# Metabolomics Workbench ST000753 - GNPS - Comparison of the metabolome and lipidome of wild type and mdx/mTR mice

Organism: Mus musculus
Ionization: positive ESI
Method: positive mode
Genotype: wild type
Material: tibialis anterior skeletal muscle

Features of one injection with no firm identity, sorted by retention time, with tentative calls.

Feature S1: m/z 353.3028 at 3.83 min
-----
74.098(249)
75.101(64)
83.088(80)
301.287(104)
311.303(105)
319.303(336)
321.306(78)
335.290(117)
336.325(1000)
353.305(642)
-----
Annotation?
No formula scored well. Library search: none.

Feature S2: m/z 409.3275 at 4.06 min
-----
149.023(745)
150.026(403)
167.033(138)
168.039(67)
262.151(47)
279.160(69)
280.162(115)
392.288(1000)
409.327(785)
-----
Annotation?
Best ion formula, uncertain: C23H46NaO4+. This ion alone may not settle the call.

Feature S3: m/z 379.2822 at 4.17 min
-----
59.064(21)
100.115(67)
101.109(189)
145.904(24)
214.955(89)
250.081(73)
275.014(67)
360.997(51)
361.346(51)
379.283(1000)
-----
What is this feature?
Best ion formula, uncertain: C21H40NaO4+. This ion alone may not settle the call.
